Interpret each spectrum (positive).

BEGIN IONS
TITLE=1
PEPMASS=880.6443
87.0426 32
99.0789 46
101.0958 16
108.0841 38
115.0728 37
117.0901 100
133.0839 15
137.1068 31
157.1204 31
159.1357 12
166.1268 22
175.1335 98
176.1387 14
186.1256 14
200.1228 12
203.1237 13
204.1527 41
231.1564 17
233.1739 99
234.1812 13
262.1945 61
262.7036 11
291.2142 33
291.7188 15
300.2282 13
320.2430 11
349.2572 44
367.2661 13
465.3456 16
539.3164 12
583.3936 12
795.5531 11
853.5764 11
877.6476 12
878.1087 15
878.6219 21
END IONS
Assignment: Small ions: 137.1068 C8H13N2+, 101.0958 C6H13O+. Retention time: 9.4 min.

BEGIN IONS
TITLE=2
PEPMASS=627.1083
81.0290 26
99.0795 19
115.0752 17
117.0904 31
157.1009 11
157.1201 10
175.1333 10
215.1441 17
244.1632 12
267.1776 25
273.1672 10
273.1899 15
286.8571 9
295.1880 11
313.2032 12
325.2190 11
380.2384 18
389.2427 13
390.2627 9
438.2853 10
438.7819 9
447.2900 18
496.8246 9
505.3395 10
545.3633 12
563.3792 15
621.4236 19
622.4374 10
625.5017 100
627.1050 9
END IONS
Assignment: Small ions: 157.1009 C12H13+, 115.0752 C6H11O2+. Retention time: 9.5 min.

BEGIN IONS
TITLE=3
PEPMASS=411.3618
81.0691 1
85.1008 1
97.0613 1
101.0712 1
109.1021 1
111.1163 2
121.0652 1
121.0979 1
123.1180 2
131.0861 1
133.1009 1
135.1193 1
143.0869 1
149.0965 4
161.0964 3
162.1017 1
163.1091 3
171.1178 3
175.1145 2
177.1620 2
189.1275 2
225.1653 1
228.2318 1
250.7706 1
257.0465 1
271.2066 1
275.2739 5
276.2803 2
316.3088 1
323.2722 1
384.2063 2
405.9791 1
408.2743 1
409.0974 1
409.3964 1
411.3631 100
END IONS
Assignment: Small ions: 133.1009 C10H13+, 111.1163 C8H15+, 101.0712 C4H9N2O+, 85.1008 C6H13+, 81.0691 C6H9+. Retention time: 9.6 min.

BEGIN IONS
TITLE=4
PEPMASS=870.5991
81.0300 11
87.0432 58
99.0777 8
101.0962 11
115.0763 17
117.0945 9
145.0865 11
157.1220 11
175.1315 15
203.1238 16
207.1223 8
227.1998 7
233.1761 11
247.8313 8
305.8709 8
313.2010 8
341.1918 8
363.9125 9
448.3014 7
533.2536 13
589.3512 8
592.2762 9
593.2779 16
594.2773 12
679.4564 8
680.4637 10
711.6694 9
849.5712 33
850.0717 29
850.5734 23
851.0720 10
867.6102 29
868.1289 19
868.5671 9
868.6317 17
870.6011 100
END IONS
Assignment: Small ions: 157.1220 C9H17O2+, 101.0962 C6H13O+, 87.0432 C4H7O2+. Retention time: 9.3 min.

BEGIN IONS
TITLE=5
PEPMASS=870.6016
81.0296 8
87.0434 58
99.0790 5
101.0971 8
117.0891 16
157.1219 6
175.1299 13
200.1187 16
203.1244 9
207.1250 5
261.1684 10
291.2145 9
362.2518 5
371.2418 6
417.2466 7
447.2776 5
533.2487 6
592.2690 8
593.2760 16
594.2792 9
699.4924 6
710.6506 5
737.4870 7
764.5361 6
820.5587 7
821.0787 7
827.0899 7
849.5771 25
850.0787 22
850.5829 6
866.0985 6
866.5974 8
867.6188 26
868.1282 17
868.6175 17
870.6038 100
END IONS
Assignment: Small ions: 157.1219 C9H17O2+, 87.0434 C4H7O2+. Retention time: 9.4 min.

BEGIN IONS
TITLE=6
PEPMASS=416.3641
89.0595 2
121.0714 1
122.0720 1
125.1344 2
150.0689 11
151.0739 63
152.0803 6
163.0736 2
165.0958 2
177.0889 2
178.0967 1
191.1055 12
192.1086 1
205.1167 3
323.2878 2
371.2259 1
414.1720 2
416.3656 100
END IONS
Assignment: Small ions: 152.0803 C7H10N3O+. Formula candidates: C24H51NO2P+ (score 0.42, explains 41%). Retention time: 9.4 min.

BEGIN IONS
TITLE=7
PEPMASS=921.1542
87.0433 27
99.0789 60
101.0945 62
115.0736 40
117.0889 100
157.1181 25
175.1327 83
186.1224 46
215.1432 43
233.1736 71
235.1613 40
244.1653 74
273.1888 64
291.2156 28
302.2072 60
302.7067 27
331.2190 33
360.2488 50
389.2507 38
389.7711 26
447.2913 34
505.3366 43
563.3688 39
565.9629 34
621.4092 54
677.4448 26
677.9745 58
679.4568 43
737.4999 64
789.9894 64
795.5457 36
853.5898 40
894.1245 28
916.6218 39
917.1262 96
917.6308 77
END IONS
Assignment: Small ions: 87.0433 C4H7O2+. Retention time: 9.5 min.

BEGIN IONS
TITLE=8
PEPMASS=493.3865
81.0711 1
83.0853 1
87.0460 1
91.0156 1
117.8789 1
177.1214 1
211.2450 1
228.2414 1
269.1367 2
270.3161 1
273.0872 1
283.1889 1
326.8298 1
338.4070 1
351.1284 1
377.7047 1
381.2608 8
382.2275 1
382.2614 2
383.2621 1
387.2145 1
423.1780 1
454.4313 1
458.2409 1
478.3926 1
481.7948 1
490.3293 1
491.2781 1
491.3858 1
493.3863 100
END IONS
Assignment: Likely formula C28H54O5 ([M+Na]+, ion C28H54NaO5+). This scan alone may not settle the call. Estimated probability 0.77. Retention time: 9.5 min.
Candidates for C28H54O5 [M+Na]+, with the chance of each: 17% 2-ethylhexyl 6-[6-(2-ethylhexoxy)-6-oxohexoxy]hexanoate, CCCCC(CC)COC(=O)CCCCCOCCCCCC(=O)OCC(CC)CCCC; 83% other
Peak formulas, by exact mass: 83.0853 C6H11+; 91.0156 C4H4NaO+; 283.1889 C16H27O4+; 381.2608 C20H38NaO5+ (C8H16 lost); 493.3863 C28H54NaO5+ precursor

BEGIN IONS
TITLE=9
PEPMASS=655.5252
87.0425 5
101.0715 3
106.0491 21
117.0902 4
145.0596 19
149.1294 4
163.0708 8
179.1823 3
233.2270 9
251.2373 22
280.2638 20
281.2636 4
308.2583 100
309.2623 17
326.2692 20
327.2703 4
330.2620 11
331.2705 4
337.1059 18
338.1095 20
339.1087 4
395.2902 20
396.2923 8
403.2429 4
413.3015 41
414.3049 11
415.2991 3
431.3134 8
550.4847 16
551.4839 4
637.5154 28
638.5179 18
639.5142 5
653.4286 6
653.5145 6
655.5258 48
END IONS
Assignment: Likely formula C37H70N2O7 ([M+H]+, ion C37H71N2O7+). Likely class: Carboxylic acids and derivatives. Estimated probability 0.99. Retention time: 9.4 min.
Candidates for C37H70N2O7 [M+H]+, with the chance of each: 30% CC(C)CCCCCCCCCCCC(=O)OC(CCCCCCCCCCCC(C)C)CC(=O)NCC(=O)NC(CO)C(=O)O; 5% NAGlySer 15:0/17:0, CCCCCCCCCCCCCCC(=O)OC(CCCCCCCC)CCCCCCCC(=O)NCC(=O)NC(CO)C(=O)O; 65% other
Peak formulas, by exact mass: 106.0491 C3H8NO3+; 117.0902 C6H13O2+; 145.0596 C5H9N2O3+; 163.0708 C5H11N2O4+; 308.2583 C19H34NO2+; 326.2692 C22H34N2+•; 330.2620 C18H36NO4+; 395.2902 C22H39N2O4+; 403.2429 C19H35N2O7+; 638.5179 C37H70N2O6+•; 655.5258 C37H71N2O7+ precursor

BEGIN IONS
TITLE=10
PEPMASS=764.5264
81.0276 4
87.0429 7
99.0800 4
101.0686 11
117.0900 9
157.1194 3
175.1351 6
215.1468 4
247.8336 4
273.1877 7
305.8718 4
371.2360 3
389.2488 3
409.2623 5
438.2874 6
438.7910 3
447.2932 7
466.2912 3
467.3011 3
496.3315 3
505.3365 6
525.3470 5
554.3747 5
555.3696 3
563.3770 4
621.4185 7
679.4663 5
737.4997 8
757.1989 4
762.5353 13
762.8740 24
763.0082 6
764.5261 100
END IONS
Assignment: Small ions: 99.0800 C6H11O+, 87.0429 C4H7O2+. Retention time: 9.5 min.

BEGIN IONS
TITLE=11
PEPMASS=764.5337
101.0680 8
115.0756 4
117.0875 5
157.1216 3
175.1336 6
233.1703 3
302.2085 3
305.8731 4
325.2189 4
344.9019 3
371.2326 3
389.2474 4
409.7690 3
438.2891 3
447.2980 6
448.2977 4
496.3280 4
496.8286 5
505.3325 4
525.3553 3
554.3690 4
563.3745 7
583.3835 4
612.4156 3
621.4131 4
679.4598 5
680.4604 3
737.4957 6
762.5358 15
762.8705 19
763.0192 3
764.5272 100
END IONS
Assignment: Small ions: 157.1216 C9H17O2+, 115.0756 C6H11O2+. Retention time: 9.5 min.

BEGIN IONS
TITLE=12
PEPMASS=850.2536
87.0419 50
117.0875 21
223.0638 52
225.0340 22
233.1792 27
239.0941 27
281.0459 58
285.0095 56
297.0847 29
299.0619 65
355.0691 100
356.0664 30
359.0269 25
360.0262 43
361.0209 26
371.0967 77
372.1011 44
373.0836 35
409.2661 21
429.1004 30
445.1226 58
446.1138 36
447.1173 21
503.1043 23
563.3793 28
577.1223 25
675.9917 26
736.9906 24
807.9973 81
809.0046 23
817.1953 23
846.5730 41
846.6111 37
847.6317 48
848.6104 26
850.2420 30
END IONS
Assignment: Likely siloxane background ion. This scan alone may not settle the call. Estimated probability 0.93. Retention time: 9.5 min.

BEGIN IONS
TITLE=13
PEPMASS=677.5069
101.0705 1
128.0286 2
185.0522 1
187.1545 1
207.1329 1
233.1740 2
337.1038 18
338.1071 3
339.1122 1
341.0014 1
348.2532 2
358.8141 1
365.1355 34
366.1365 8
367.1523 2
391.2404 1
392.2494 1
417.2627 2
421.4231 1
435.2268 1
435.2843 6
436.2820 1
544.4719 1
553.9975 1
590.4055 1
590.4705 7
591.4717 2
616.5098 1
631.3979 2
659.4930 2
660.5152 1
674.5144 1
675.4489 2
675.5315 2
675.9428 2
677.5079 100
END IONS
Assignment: Best ion formula, uncertain: C37H70N2NaO7+. Retention time: 9.4 min.

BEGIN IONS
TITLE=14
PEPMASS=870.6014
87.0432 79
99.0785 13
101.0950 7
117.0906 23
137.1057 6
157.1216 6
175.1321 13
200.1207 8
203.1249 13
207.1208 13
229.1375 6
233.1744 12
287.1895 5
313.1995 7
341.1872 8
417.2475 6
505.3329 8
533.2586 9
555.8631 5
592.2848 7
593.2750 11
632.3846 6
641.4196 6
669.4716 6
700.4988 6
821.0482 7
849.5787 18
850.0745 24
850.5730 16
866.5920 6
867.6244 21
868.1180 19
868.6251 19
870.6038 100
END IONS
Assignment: Small ions: 157.1216 C9H17O2+, 137.1057 C8H13N2+, 117.0906 C6H13O2+, 87.0432 C4H7O2+. Retention time: 9.4 min.

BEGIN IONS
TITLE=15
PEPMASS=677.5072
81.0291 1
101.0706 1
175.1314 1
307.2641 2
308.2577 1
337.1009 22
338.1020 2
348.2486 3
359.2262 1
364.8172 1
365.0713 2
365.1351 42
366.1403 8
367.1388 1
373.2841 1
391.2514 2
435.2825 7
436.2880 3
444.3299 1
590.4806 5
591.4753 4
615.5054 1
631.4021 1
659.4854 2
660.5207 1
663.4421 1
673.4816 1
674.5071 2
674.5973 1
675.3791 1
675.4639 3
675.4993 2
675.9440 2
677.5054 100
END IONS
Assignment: Best ion formula, uncertain: C37H70N2NaO7+. Retention time: 9.4 min.

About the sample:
Organism or sample type: Homo sapiens
Acquired on: maXis
Study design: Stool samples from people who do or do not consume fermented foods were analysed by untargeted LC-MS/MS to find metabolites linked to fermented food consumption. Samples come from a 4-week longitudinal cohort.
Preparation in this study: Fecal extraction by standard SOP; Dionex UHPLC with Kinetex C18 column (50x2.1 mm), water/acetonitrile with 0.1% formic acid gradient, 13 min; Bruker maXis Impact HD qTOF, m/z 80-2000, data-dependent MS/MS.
Run details: material: feces
Data set: Danone fermentation study
Accession: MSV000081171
